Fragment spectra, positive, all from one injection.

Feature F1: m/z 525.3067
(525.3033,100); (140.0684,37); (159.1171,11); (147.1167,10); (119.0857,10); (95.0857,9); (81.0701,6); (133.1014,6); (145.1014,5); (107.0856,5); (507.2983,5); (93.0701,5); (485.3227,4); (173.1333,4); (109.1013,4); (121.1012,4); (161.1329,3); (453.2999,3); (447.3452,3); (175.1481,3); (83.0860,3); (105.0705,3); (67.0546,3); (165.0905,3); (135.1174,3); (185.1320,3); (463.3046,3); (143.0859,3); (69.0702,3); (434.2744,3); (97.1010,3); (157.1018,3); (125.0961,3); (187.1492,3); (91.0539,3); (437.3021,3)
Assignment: Best ion formula, uncertain: C26H46NaO9+. A better scan would help confirm this. Retention 243 s.
Peak assignments: 525.3033 C26H46NaO9+ (precursor); 463.3046 C25H44NaO6+ (loss of CH2O3); 187.1492 C14H19+; 185.1320 C14H17+; 175.1481 C13H19+; 173.1333 C13H17+; 165.0905 C10H13O2+; 161.1329 C12H17+; 159.1171 C12H15+; 157.1018 C12H13+; 147.1167 C11H15+; 145.1014 C11H13+; 143.0859 C11H11+; 135.1174 C10H15+; 133.1014 C10H13+; 125.0961 C8H13O+; 119.0857 C9H11+; 109.1013 C8H13+; 107.0856 C8H11+; 105.0705 C8H9+; 97.1010 C7H13+; 95.0857 C7H11+; 93.0701 C7H9+; 91.0539 C7H7+; 83.0860 C6H11+; 81.0701 C6H9+; 69.0702 C5H9+; 67.0546 C5H7+

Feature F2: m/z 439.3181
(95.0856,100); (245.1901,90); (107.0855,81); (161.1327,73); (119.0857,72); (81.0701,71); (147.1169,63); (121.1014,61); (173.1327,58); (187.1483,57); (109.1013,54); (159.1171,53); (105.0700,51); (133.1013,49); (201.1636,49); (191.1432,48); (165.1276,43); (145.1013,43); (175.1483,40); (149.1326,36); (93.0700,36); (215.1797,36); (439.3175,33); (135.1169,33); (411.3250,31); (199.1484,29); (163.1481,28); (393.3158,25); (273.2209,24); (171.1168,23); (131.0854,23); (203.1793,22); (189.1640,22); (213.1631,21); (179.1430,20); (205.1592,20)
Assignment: Best ion formula, uncertain: C29H43O3+. A better scan would help confirm this. Retention 245 s.
Peak assignments: 439.3175 C29H43O3+ (precursor); 411.3250 C28H43O2+ (loss of CO); 393.3158 C28H41O+ (loss of CH2O2); 273.2209 C19H29O+; 245.1901 C17H25O+; 215.1797 C16H23+; 213.1631 C16H21+; 205.1592 C14H21O+; 203.1793 C15H23+; 201.1636 C15H21+; 199.1484 C15H19+; 191.1432 C13H19O+; 189.1640 C14H21+; 187.1483 C14H19+; 179.1430 C12H19O+; 175.1483 C13H19+; 173.1327 C13H17+; 171.1168 C13H15+; 165.1276 C11H17O+; 163.1481 C12H19+; 161.1327 C12H17+; 159.1171 C12H15+; 149.1326 C11H17+; 147.1169 C11H15+; 145.1013 C11H13+; 135.1169 C10H15+; 133.1013 C10H13+; 131.0854 C10H11+; 119.0857 C9H11+; 109.1013 C8H13+; 107.0855 C8H11+; 105.0700 C8H9+; 95.0856 C7H11+; 93.0700 C7H9+; 81.0701 C6H9+

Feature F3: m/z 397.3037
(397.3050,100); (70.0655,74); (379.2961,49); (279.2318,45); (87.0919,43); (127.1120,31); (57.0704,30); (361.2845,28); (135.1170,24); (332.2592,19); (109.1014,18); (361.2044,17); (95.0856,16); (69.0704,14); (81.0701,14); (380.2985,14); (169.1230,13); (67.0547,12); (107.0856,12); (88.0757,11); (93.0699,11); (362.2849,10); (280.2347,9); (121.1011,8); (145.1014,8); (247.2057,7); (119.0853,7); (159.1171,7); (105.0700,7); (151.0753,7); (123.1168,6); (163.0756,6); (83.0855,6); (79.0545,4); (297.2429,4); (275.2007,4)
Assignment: Best ion formula, uncertain: C22H41N2O4+. A better scan would help confirm this. Retention 247 s.
Peak assignments: 397.3050 C22H41N2O4+ (precursor); 379.2961 C22H39N2O3+ (loss of H2O); 361.2845 C22H37N2O2+ (loss of 2 H2O); 332.2592 C21H34NO2+ (loss of CH7NO2); 297.2429 C18H33O3+; 279.2318 C18H31O2+; 247.2057 C17H27O+; 169.1230 C10H17O2+; 163.0756 C10H11O2+; 159.1171 C12H15+; 151.0753 C9H11O2+; 145.1014 C11H13+; 135.1170 C10H15+; 127.1120 C8H15O+; 123.1168 C9H15+; 119.0853 C9H11+; 109.1014 C8H13+; 107.0856 C8H11+; 105.0700 C8H9+; 95.0856 C7H11+; 93.0699 C7H9+; 88.0757 C4H10NO+; 87.0919 C4H11N2+; 83.0855 C6H11+; 81.0701 C6H9+; 79.0545 C6H7+; 70.0655 C4H8N+; 69.0704 C5H9+; 67.0547 C5H7+; 57.0704 C4H9+

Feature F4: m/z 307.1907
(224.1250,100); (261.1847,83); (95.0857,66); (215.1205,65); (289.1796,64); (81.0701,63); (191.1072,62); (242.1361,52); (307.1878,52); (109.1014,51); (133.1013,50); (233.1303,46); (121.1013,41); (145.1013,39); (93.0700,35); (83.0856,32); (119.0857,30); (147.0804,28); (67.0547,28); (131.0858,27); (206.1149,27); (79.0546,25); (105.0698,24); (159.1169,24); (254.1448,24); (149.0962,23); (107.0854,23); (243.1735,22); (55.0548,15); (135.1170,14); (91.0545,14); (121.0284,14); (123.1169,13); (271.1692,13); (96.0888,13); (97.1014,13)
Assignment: Losses from the precursor: H2O to 289.1796, 2 H2O to 271.1692, CH2O2 to 261.1847. Fragments with one fitting formula: 159.1169 C12H15+, 149.0962 C10H13O+, 145.1013 C11H13+, 135.1170 C10H15+, 133.1013 C10H13+, 131.0858 C10H11+, 123.1169 C9H15+, 119.0857 C9H11+, 109.1014 C8H13+, 107.0854 C8H11+, 105.0698 C8H9+, 97.1014 C7H13+, 95.0857 C7H11+, 93.0700 C7H9+, 91.0545 C7H7+, 83.0856 C6H11+, 81.0701 C6H9+, 79.0546 C6H7+, 67.0547 C5H7+, 55.0548 C4H7+. No confident formula. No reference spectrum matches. Retention 248 s.

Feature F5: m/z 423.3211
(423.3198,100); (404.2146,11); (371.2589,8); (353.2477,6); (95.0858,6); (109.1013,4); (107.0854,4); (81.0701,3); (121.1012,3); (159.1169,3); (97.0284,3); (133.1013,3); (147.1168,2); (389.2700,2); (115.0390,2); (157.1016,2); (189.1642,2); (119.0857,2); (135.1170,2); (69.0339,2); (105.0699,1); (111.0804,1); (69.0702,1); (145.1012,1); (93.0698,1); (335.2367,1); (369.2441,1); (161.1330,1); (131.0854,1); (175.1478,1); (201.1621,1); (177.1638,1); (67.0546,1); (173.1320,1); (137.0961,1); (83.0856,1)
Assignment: Ion C24H43N2O4+, likely [M+H]+ of C24H42N2O4; structure open. A better scan would help confirm this. Retention 250 s.
Peak assignments: 423.3198 C24H43N2O4+ (precursor); 189.1642 C14H21+; 177.1638 C13H21+; 175.1478 C13H19+; 173.1320 C13H17+; 161.1330 C12H17+; 159.1169 C12H15+; 157.1016 C12H13+; 147.1168 C11H15+; 145.1012 C11H13+; 137.0961 C9H13O+; 135.1170 C10H15+; 133.1013 C10H13+; 131.0854 C10H11+; 119.0857 C9H11+; 115.0390 C5H7O3+; 111.0804 C7H11O+; 109.1013 C8H13+; 107.0854 C8H11+; 105.0699 C8H9+; 97.0284 C5H5O2+; 95.0858 C7H11+; 93.0698 C7H9+; 83.0856 C6H11+; 81.0701 C6H9+; 69.0702 C5H9+; 69.0339 C4H5O+; 67.0546 C5H7+

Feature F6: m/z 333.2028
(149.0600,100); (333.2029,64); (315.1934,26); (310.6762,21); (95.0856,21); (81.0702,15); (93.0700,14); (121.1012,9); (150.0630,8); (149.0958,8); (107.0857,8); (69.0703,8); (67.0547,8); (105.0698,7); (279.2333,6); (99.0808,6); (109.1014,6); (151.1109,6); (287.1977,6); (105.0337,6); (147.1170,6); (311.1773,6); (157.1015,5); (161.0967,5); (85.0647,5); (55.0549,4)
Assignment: Ion C18H30NaO4+, likely [M+Na]+ of C18H30O4; structure open. Retention 250 s.
Peak assignments: 333.2029 C18H30NaO4+ (precursor); 315.1934 C18H28NaO3+ (loss of H2O); 287.1977 C17H28NaO2+ (loss of CH2O2); 161.0967 C11H13O+; 157.1015 C12H13+; 149.0958 C10H13O+; 149.0600 C9H9O2+; 147.1170 C11H15+; 109.1014 C8H13+; 107.0857 C8H11+; 105.0698 C8H9+; 105.0337 C7H5O+; 99.0808 C6H11O+; 95.0856 C7H11+; 93.0700 C7H9+; 85.0647 C5H9O+; 81.0702 C6H9+; 69.0703 C5H9+; 67.0547 C5H7+; 55.0549 C4H7+

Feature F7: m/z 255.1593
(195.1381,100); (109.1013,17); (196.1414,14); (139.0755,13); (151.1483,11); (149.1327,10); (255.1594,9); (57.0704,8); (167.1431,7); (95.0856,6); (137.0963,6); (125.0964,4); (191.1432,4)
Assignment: Ion C14H23O4+, likely [M+H]+ of C14H22O4; structure open. Retention 251 s.
Peak assignments: 255.1594 C14H23O4+ (precursor); 195.1381 C12H19O2+ (loss of C2H4O2); 191.1432 C13H19O+ (loss of CH2O2 + H2O); 167.1431 C11H19O+ (loss of C3H4O3); 151.1483 C11H19+; 149.1327 C11H17+; 139.0755 C8H11O2+; 137.0963 C9H13O+; 125.0964 C8H13O+; 109.1013 C8H13+; 95.0856 C7H11+; 57.0704 C4H9+

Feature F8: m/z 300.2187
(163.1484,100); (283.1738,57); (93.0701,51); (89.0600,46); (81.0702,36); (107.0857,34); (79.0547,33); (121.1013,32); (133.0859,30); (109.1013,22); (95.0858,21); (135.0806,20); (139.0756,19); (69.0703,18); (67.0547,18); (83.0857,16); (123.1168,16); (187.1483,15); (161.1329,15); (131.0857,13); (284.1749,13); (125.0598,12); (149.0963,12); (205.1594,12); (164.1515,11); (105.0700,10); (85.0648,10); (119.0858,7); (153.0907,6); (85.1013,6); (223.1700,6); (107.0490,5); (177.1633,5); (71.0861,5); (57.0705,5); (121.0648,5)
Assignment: Best ion formula, uncertain: C16H30NO4+. A better scan would help confirm this. Retention 252 s.
Peak assignments: 223.1700 C14H23O2+ (loss of C2H7NO2); 205.1594 C14H21O+ (loss of C2H9NO3); 187.1483 C14H19+; 177.1633 C13H21+; 163.1484 C12H19+; 161.1329 C12H17+; 153.0907 C9H13O2+; 149.0963 C10H13O+; 139.0756 C8H11O2+; 135.0806 C9H11O+; 131.0857 C10H11+; 125.0598 C7H9O2+; 123.1168 C9H15+; 121.0648 C8H9O+; 119.0858 C9H11+; 109.1013 C8H13+; 107.0857 C8H11+; 107.0490 C7H7O+; 105.0700 C8H9+; 95.0858 C7H11+; 93.0701 C7H9+; 85.1013 C6H13+; 85.0648 C5H9O+; 83.0857 C6H11+; 81.0702 C6H9+; 79.0547 C6H7+; 71.0861 C5H11+; 69.0703 C5H9+; 67.0547 C5H7+; 57.0705 C4H9+

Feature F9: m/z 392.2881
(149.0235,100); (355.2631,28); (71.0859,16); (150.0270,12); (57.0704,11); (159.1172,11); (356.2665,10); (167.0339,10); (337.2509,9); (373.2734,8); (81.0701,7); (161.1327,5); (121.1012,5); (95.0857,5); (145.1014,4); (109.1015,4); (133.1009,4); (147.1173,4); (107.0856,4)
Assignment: Tentatively CC(CCC(=O)O)C1CCC2C3CC(=O)C4CC(O)CCC4(C)C3CCC12C or a related isomer (C24H38O4, [M+H]+). What was isolated is the M+1 isotope of that ion. Retention 253 s.

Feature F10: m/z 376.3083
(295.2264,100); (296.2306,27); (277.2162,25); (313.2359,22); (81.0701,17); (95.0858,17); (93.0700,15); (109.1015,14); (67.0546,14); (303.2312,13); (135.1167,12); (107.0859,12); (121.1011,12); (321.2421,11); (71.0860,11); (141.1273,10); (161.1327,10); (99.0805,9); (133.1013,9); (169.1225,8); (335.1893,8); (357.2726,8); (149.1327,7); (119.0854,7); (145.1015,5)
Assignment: Fragments with one fitting formula: 161.1327 C12H17+, 149.1327 C11H17+, 145.1015 C11H13+, 135.1167 C10H15+, 133.1013 C10H13+, 119.0854 C9H11+, 109.1015 C8H13+, 107.0859 C8H11+, 99.0805 C6H11O+, 95.0858 C7H11+, 93.0700 C7H9+, 81.0701 C6H9+, 71.0860 C5H11+, 67.0546 C5H7+. No confident formula. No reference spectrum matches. Retention 253 s.

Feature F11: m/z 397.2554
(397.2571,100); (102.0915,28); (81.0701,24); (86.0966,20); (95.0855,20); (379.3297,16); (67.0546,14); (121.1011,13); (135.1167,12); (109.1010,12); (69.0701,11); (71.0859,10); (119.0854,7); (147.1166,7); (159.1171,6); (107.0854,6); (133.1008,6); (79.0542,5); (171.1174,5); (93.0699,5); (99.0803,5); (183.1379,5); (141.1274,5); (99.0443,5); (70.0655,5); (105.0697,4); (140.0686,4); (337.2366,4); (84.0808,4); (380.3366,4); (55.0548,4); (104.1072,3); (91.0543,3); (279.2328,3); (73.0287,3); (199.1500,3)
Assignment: Fragments with one fitting formula: 171.1174 C13H15+, 159.1171 C12H15+, 147.1166 C11H15+, 135.1167 C10H15+, 133.1008 C10H13+, 119.0854 C9H11+, 109.1010 C8H13+, 107.0854 C8H11+, 105.0697 C8H9+, 104.1072 C5H14NO+, 102.0915 C5H12NO+, 99.0443 C5H7O2+, 95.0855 C7H11+, 93.0699 C7H9+, 91.0543 C7H7+, 86.0966 C5H12N+, 84.0808 C5H10N+, 81.0701 C6H9+, 79.0542 C6H7+, 73.0287 C3H5O2+, 71.0859 C5H11+, 70.0655 C4H8N+, 69.0701 C5H9+, 67.0546 C5H7+, 55.0548 C4H7+. Often a marker: 86.0966 (leucine or isoleucine immonium), 70.0655 (proline immonium); isomers are possible. No confident formula. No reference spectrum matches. Retention 254 s.

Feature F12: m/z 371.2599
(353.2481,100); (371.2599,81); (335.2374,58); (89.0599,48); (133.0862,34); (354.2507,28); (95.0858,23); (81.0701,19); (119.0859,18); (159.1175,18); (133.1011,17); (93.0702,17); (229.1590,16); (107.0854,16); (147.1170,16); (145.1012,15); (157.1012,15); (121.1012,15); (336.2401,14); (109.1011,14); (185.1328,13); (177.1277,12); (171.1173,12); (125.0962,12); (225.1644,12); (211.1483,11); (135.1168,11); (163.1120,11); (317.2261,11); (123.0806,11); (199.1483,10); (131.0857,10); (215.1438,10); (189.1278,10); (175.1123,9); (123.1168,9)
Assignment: Ion C24H35O3+, likely [M+H-2H2O]+ of C24H38O5; structure open. Class: Steroids and steroid derivatives. Retention 254 s.
Peak assignments: 371.2599 C24H35O3+ (precursor); 353.2481 C24H33O2+ (loss of H2O); 335.2374 C24H31O+ (loss of 2 H2O); 317.2261 C24H29+ (loss of 3 H2O); 229.1590 C16H21O+; 225.1644 C17H21+; 215.1438 C15H19O+; 211.1483 C16H19+; 199.1483 C15H19+; 189.1278 C13H17O+; 185.1328 C14H17+; 177.1277 C12H17O+; 175.1123 C12H15O+; 171.1173 C13H15+; 163.1120 C11H15O+; 159.1175 C12H15+; 157.1012 C12H13+; 147.1170 C11H15+; 145.1012 C11H13+; 135.1168 C10H15+; 133.1011 C10H13+; 131.0857 C10H11+; 125.0962 C8H13O+; 123.1168 C9H15+; 123.0806 C8H11O+; 119.0859 C9H11+; 109.1011 C8H13+; 107.0854 C8H11+; 95.0858 C7H11+; 93.0702 C7H9+; 81.0701 C6H9+

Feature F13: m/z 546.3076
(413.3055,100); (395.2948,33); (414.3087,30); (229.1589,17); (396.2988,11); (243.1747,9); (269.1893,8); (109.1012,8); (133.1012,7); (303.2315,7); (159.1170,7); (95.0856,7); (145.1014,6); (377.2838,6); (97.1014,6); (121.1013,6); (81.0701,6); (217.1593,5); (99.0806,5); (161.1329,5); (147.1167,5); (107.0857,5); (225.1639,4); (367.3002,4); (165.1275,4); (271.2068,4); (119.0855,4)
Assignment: Best ion formula, uncertain: C27H48NO8S+. Retention 254 s.

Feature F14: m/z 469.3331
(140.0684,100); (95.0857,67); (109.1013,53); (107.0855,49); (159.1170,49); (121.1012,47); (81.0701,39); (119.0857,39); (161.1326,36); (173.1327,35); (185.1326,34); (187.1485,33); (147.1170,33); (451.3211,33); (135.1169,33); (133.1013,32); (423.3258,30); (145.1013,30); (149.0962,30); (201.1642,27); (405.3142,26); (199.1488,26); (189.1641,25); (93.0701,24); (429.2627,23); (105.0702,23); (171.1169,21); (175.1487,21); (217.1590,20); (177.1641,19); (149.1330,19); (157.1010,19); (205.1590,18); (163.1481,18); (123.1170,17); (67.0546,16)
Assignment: The ion is C30H45O4+. Retention 255 s.
Peak assignments: 451.3211 C30H43O3+ (loss of H2O); 423.3258 C29H43O2+ (loss of CH2O2); 405.3142 C29H41O+ (loss of CH2O2 + H2O); 217.1590 C15H21O+; 205.1590 C14H21O+; 201.1642 C15H21+; 199.1488 C15H19+; 189.1641 C14H21+; 187.1485 C14H19+; 185.1326 C14H17+; 177.1641 C13H21+; 175.1487 C13H19+; 173.1327 C13H17+; 171.1169 C13H15+; 163.1481 C12H19+; 161.1326 C12H17+; 159.1170 C12H15+; 157.1010 C12H13+; 149.1330 C11H17+; 149.0962 C10H13O+; 147.1170 C11H15+; 145.1013 C11H13+; 135.1169 C10H15+; 133.1013 C10H13+; 123.1170 C9H15+; 119.0857 C9H11+; 109.1013 C8H13+; 107.0855 C8H11+; 105.0702 C8H9+; 95.0857 C7H11+; 93.0701 C7H9+; 81.0701 C6H9+; 67.0546 C5H7+

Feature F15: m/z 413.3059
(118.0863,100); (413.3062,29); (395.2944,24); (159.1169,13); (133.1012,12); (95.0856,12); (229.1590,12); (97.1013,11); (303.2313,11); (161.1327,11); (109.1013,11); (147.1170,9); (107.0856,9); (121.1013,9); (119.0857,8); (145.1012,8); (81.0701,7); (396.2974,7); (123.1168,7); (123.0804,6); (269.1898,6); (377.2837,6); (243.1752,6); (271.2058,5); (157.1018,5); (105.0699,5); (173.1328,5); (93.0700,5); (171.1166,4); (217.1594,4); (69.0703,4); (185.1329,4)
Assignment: The ion is C27H41O3+. Class: Steroids and steroid derivatives. Retention 255 s.
Possible structures for C27H40O3 [M+H]+ (probability): Calcipotriol, C=C1C(=CC=C2CCCC3(C)C2CCC3C(C)C=CC(O)C2CC2)CC(O)CC1O 10%; other 90%
Peak assignments: 413.3062 C27H41O3+ (precursor); 395.2944 C27H39O2+ (loss of H2O); 377.2837 C27H37O+ (loss of 2 H2O); 303.2313 C20H31O2+; 271.2058 C19H27O+; 269.1898 C19H25O+; 243.1752 C17H23O+; 229.1590 C16H21O+; 217.1594 C15H21O+; 185.1329 C14H17+; 173.1328 C13H17+; 171.1166 C13H15+; 161.1327 C12H17+; 159.1169 C12H15+; 157.1018 C12H13+; 147.1170 C11H15+; 145.1012 C11H13+; 133.1012 C10H13+; 123.1168 C9H15+; 123.0804 C8H11O+; 119.0857 C9H11+; 109.1013 C8H13+; 107.0856 C8H11+; 105.0699 C8H9+; 97.1013 C7H13+; 95.0856 C7H11+; 93.0700 C7H9+; 81.0701 C6H9+; 69.0703 C5H9+

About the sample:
Organism: Mus musculus
MS platform: Q Exactive
Sample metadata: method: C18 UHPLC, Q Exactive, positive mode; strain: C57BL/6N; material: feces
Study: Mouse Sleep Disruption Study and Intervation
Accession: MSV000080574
